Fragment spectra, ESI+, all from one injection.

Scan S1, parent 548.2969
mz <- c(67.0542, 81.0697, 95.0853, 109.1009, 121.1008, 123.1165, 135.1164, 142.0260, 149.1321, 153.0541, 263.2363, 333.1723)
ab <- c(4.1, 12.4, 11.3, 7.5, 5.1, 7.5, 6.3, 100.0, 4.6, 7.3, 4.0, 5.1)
label <- c("C5H7+", "C6H9+", "C7H11+", "C8H13+", "C9H13+", "C9H15+", "C10H15+", "C2H9NO4P+", "C11H17+", "C8H9O3+", "C18H31O+", NA)
Interpretation: Tentatively AKML D, CC1CCCC=CCCCCCCCCC(O)C(O)C2OC2C(OP(=O)(O)OCCN)CC=CC(=O)O1 (C26H46NO9P, [M+H]+). (p = 0.67). RT = 5.4 min.
Chance of each structure for C26H46NO9P [M+H]+: AKML D, CC1CCCC=CCCCCCCCCC(O)C(O)C2OC2C(OP(=O)(O)OCCN)CC=CC(=O)O1 67% | none of these 33%

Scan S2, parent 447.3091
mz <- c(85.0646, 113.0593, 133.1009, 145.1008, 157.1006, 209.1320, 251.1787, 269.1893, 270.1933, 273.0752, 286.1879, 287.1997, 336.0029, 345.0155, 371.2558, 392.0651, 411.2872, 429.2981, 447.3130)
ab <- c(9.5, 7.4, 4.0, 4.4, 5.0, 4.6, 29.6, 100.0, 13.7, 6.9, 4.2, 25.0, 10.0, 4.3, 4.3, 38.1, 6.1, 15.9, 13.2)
label <- c("C5H9O+", "C6H9O2+", "C10H13+", "C11H13+", "C12H13+", "C16H17+", NA, "C19H25O+", NA, NA, NA, "C19H27O2+", NA, NA, "C24H35O3+ loss of C3H8O2", NA, "C27H39O3+ loss of 2 H2O", "C27H41O4+ loss of H2O", "C27H43O5+ (precursor)")
Interpretation: Likely formula C27H42O5 ([M+H]+, ion C27H43O5+). (p = 0.84). RT = 5.5 min

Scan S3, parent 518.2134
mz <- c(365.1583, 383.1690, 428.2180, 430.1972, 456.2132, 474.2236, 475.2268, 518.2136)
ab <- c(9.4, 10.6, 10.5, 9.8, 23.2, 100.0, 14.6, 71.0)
label <- c("C19H25O7+", "C20H26NNaO5+•", "C26H31NNaO3+ loss of C2H2O4", "C25H29NNaO4+ loss of C3H4O3", "C27H31NNaO4+ loss of CH2O3", "C27H33NNaO5+ loss of CO2", NA, "C28H33NNaO7+ (precursor)")
Interpretation: Likely formula C28H33NO7 ([M+Na]+, ion C28H33NNaO7+). Likely class: Cytochalasans. (p = 0.98). RT = 5.5 min.
Chance of each structure for C28H33NO7 [M+Na]+: Cytochalasine, CC1CC=CC2C3OC3(C)C(C)C3C(Cc4ccccc4)NC(=O)C23OC(=O)OC=CC(C)(O)C1=O 30% | CC1=C2C(Cc3ccccc3)NC(=O)C23OC(=O)OC=CC(C)(O)C(=O)C(C)CC=CC3C(O)C1C 24% | none of these 46%

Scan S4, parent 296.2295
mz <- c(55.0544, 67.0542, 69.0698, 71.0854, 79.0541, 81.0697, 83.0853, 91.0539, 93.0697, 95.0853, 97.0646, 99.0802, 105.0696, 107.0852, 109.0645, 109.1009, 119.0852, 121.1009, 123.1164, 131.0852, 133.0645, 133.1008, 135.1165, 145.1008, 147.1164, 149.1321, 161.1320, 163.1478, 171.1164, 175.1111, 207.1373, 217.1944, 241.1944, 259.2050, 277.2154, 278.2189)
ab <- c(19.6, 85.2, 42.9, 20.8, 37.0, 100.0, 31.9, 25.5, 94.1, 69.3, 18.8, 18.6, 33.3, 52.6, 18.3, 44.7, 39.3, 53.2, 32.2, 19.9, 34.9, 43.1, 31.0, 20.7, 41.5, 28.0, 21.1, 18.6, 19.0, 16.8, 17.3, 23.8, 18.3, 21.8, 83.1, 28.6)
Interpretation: Likely formula C18H30O3 ([M+H]+, ion C18H31O3+). The selected precursor is its M+1 isotope peak. (p = 0.81). RT = 5.5 min

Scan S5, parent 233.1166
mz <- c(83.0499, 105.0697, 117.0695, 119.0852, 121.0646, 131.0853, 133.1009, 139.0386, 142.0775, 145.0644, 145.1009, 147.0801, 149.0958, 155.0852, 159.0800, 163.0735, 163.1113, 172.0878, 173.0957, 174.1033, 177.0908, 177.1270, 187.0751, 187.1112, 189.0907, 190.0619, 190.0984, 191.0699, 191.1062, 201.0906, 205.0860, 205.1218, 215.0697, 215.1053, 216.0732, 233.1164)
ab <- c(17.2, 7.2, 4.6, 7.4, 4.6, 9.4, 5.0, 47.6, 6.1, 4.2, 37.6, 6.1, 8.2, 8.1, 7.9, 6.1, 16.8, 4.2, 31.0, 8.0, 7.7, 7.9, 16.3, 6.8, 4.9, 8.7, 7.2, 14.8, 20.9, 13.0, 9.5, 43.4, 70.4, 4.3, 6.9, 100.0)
label <- c("C5H7O+", "C8H9+", "C9H9+", "C9H11+", "C8H9O+", "C10H11+", "C10H13+", "C7H7O3+ loss of C7H10", NA, "C10H9O+ loss of C4H8O2", "C11H13+ loss of C3H4O3", "C10H11O+ loss of C4H6O2", "C10H13O+ loss of C4H4O2", "C12H11+ loss of C2H6O3", "C11H11O+ loss of C3H6O2", NA, "C11H15O+ loss of C3H2O2", NA, "C12H13O+ loss of C2H4O2", "C12H14O+•", "C11H13O2+ loss of C3H4O", "C12H17O+ loss of C2O2", "C12H11O2+ loss of C2H6O", "C13H15O+ loss of CH2O2", "C12H13O2+ loss of C2H4O", "C11H10O3+•", "C12H14O2+•", "C11H11O3+ loss of C3H6", "C12H15O2+ loss of C2H2O", "C13H13O2+ loss of CH4O", "C12H13O3+ loss of C2H4", "C13H17O2+ loss of CO", NA, "C14H15O2+ loss of H2O", NA, "C14H17O3+ (precursor)")
Interpretation: Likely formula C14H16O3 ([M+H]+, ion C14H17O3+). Likely class: Pyrans. (p = 0.76). RT = 5.5 min.
Chance of each structure for C14H16O3 [M+H]+: CC=CC=CC=Cc1cc(OC)c(C)c(=O)o1 (in silico) 8% | Citreoviripyrone B, CC=CC=CC=Cc1oc(=O)cc(OC)c1C 7% | none of these 85%

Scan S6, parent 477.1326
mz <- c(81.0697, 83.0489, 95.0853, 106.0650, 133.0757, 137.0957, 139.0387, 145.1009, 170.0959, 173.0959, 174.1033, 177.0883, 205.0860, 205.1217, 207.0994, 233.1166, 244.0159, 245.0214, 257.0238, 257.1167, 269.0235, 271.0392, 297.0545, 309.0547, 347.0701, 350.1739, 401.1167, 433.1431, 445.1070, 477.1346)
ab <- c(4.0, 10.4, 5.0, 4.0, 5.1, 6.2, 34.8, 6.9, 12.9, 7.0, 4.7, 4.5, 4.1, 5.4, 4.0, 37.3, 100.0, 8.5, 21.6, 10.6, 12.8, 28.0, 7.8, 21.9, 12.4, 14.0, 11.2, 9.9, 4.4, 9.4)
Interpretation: Likely calcium adduct ion: CaC18H31NO9S+. (p = 0.53). RT = 5.5 min

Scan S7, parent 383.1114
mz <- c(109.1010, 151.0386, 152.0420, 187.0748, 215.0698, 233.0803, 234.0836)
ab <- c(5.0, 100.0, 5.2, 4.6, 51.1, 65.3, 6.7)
label <- c(NA, "C8H7O3+", NA, "C12H11O2+", "C13H11O3+", "C13H13O4+", NA)
Interpretation: Tentatively mitorubrin, CC=CC1=CC2=CC(=O)C(C)(OC(=O)c3c(C)cc(O)cc3O)C(=O)C2=CO1 (C21H18O7, [M+H]+). (p = 0.55). RT = 5.5 min.
Chance of each structure: mitorubrin, CC=CC1=CC2=CC(=O)C(C)(OC(=O)c3c(C)cc(O)cc3O)C(=O)C2=CO1 as [M+H]+ 55% | Purpurquinone C, CC=CC1=CC2=CC(=O)C(C)(OC(=O)c3c(C)cc(O)cc3O)C(=O)C2(O)CO1 as [M+H-H2O]+ 3% | Talaraculone F, Cc1cc(O)cc(O)c1C(=O)OC1C2=COC(C=CCO)=CC2=CC(=O)C1(C)O as [M+H-H2O]+ 3% | none of these 39%

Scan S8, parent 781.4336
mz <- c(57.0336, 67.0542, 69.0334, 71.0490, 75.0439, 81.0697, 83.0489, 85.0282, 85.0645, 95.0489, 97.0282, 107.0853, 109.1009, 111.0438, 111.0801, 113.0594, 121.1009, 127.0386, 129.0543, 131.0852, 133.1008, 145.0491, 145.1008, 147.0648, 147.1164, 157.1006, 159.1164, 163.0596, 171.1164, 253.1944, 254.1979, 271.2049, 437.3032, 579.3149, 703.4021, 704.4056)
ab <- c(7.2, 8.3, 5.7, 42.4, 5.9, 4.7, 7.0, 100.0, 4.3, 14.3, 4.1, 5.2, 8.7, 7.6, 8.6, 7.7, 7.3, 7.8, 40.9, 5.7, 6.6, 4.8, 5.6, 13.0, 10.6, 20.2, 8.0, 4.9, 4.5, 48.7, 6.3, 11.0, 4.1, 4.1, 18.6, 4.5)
label <- c("C3H5O+", "C5H7+", "C4H5O+", "C4H7O+", "C3H7O2+", "C6H9+", "C5H7O+", "C4H5O2+", "C5H9O+", "C6H7O+", "C5H5O2+", "C8H11+", "C8H13+", "C6H7O2+", "C7H11O+", "C6H9O2+", "C9H13+", "C6H7O3+", "C6H9O3+", "C10H11+", "C10H13+", "C6H9O4+", "C11H13+", "C6H11O4+", "C11H15+", "C12H13+", "C12H15+", "C6H11O5+", "C13H15+", "C19H25+", NA, "C19H27O+", "C29H41O3+", "C31H47O10+", "C39H59O11+ loss of C2H6O3", NA)
Interpretation: Likely formula C41H64O14 ([M+H]+, ion C41H65O14+). (p = 0.78). RT = 5.6 min

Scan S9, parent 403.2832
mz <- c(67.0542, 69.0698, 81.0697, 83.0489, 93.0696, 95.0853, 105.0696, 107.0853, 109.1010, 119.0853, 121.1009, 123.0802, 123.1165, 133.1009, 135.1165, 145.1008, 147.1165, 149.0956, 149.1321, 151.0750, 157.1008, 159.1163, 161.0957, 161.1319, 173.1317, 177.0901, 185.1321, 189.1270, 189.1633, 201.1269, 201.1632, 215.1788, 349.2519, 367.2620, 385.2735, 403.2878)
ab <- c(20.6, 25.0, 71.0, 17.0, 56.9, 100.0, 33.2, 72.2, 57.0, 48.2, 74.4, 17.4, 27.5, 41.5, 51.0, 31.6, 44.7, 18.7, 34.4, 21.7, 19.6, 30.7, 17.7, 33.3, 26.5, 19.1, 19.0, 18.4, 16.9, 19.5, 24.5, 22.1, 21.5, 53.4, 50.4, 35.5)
label <- c("C5H7+", "C5H9+", "C6H9+", "C5H7O+", "C7H9+", "C7H11+", "C8H9+", "C8H11+", "C8H13+", "C9H11+", "C9H13+", "C8H11O+", "C9H15+", "C10H13+", "C10H15+", "C11H13+", "C11H15+", "C10H13O+", "C11H17+", "C9H11O2+", "C12H13+", "C12H15+", "C11H13O+", "C12H17+", "C13H17+", "C11H13O2+", "C14H17+", "C13H17O+", "C14H21+", "C14H17O+", "C15H21+", "C16H23+", "C25H33O+ loss of 3 H2O", "C25H35O2+ loss of 2 H2O", "C25H37O3+ loss of H2O", "C25H39O4+ (precursor)")
Interpretation: Tentatively terpestacin, CC1=CCC2(C)C(=O)C(O)=C(C(C)CO)C2CC=C(C)C(O)CCC(C)=CCC1 (C25H38O4, [M+H]+). (p = 0.51). RT = 5.6 min.
Chance of each structure for C25H38O4 [M+H]+: terpestacin, CC1=CCC2(C)C(=O)C(O)=C(C(C)CO)C2CC=C(C)C(O)CCC(C)=CCC1 51% | none of these 49%

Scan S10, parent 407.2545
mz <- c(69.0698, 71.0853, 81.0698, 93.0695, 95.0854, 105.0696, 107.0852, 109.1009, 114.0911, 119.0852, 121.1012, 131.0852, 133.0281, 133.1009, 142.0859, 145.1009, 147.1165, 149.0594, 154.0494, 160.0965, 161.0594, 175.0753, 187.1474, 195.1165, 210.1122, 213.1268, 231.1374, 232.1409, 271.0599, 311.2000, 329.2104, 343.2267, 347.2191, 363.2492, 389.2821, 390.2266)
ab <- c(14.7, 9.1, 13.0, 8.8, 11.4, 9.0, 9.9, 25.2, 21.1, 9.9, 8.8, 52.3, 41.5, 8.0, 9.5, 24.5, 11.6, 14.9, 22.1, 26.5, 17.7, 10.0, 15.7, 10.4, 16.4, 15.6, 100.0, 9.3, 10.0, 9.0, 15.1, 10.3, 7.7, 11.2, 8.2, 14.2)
label <- c("C5H9+", "C5H11+", "C6H9+", "C7H9+", "C7H11+", "C8H9+", "C8H11+", "C8H13+", "C6H12NO+", "C9H11+", "C9H13+", "C10H11+", "C8H5O2+", "C10H13+", "C7H12NO2+", "C11H13+", "C11H15+", "C9H9O2+", "C7H8NO3+", "C7H14NO3+", "C10H9O2+", "C11H11O2+", "C14H19+", "C15H15+", "C11H16NO3+", "C15H17O+", "C15H19O2+", NA, NA, "C21H27O2+ loss of CH8N2O3", "C21H29O3+ loss of CH6N2O2", NA, NA, NA, NA, "C22H32NO5+ loss of NH3")
Interpretation: Tentatively Purpuride D, CC(=O)NC(C(=O)OC1CCC(C)(C)C2C=CC3=C(COC3=O)C12C)C(C)C (C22H31NO5, [M+NH4]+). (p = 0.64). RT = 5.6 min.
Chance of each structure for C22H31NO5 [M+NH4]+: Purpuride D, CC(=O)NC(C(=O)OC1CCC(C)(C)C2C=CC3=C(COC3=O)C12C)C(C)C 64% | none of these 36%

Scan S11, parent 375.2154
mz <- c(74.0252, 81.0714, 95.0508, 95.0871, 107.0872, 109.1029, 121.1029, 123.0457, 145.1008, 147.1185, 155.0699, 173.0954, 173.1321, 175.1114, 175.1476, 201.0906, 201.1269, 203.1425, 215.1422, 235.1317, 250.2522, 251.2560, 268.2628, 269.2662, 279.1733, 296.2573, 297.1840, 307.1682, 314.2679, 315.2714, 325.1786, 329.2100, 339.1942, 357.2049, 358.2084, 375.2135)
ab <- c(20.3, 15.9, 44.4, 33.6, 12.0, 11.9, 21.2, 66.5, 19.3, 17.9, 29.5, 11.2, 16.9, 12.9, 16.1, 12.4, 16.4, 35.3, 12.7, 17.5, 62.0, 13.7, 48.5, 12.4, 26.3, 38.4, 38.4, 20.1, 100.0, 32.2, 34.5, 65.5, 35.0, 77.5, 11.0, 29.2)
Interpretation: Likely formula C22H30O5 ([M+H]+, ion C22H31O5+). Much of the strong signal is not assigned to this ion. RT = 5.6 min

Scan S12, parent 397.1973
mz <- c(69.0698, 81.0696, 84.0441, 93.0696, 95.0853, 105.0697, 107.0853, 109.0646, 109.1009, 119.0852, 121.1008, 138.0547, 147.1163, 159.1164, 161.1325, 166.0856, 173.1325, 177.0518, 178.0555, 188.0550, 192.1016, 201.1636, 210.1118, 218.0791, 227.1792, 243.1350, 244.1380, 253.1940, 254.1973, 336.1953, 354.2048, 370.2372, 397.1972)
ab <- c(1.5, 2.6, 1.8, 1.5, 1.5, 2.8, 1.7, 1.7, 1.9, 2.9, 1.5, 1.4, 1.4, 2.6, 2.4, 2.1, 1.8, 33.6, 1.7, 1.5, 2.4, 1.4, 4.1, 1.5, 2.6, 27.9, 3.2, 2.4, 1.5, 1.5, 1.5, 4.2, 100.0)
label <- c("C5H9+", "C6H9+", NA, "C7H9+", "C7H11+", "C8H9+", "C8H11+", "C7H9O+", "C8H13+", "C9H11+", "C9H13+", NA, "C11H15+", "C12H15+", "C12H17+", NA, "C13H17+", "C8H10NaO3+", NA, NA, NA, "C15H21+", NA, NA, "C17H23+", "C14H20NaO2+", NA, "C19H25+", NA, NA, NA, NA, "C22H30NaO5+ (precursor)")
Interpretation: Likely formula C22H30O5 ([M+Na]+, ion C22H30NaO5+). (p = 0.86). RT = 5.6 min

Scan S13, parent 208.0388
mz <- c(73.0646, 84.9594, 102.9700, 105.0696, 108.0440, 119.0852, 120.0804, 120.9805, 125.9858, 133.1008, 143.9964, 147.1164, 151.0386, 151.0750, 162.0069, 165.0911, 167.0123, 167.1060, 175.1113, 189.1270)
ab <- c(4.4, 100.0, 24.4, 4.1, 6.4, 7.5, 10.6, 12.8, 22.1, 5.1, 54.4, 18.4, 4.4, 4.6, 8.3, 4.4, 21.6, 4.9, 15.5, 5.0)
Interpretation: Likely calcium adduct ion: CaC7H10N3O2+. (p = 0.63). RT = 5.6 min

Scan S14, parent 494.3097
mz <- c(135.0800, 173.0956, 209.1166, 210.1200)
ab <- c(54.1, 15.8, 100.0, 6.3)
label <- c("C9H11O+", "C12H13O+", "C12H17O3+ from *C(C)(C)c1ccc(OCC(O)CO)cc1", NA)
Interpretation: [M+NH4]+ of C27H40O7, probably CCCCOCCOCC(O)COc1ccc(C(C)(C)c2ccc(OCC(O)CO)cc2)cc1. (p = 0.78). RT = 5.7 min.
Chance of each structure for C27H40O7 [M+NH4]+: CCCCOCCOCC(O)COc1ccc(C(C)(C)c2ccc(OCC(O)CO)cc2)cc1 78% | none of these 22%

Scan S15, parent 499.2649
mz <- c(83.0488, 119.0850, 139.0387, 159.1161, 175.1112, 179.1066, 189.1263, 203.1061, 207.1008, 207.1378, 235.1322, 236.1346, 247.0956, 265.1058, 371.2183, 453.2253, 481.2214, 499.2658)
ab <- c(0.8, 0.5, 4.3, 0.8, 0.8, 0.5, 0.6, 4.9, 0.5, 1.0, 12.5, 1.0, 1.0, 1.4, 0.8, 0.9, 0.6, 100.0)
label <- c("C5H7O+", "C9H11+", "C7H7O3+", "C12H15+", "C12H15O+", "C11H15O2+", "C13H17O+", "C13H15O2+", "C12H15O3+", "C13H19O2+", "C14H19O3+", NA, "C14H15O4+", "C14H17O5+", "C21H32NaO4+", "C25H34NaO6+ loss of C2H6O", NA, "C27H40NaO7+ (precursor)")
Interpretation: Best ion formula, uncertain: C27H40NaO7+. A better scan would help confirm this. (p = 0.72). RT = 5.7 min

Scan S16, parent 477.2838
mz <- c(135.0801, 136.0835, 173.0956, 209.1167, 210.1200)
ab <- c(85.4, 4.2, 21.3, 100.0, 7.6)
label <- c("C9H11O+", NA, "C12H13O+", "C12H17O3+ from *C(C)(C)c1ccc(OCC(O)CO)cc1", NA)
Interpretation: [M+H]+ of C27H40O7, probably CCCCOCCOCC(O)COc1ccc(C(C)(C)c2ccc(OCC(O)CO)cc2)cc1. Likely class: Benzene and substituted derivatives. (p = 0.74). RT = 5.7 min.
Chance of each structure for C27H40O7 [M+H]+: CCCCOCCOCC(O)COc1ccc(C(C)(C)c2ccc(OCC(O)CO)cc2)cc1 74% | none of these 26%

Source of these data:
Sample origin: Alternaria
Instrument: Q Exactive
Study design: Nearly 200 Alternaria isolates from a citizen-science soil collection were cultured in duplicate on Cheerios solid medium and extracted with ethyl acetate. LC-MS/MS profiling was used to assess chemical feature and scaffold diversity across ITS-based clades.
Time: 3 weeks
Material: fungal culture extract
Method: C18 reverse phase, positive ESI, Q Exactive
Extract: ethyl acetate
Data set: Chemical and Genetic Fungal Diversity
Repository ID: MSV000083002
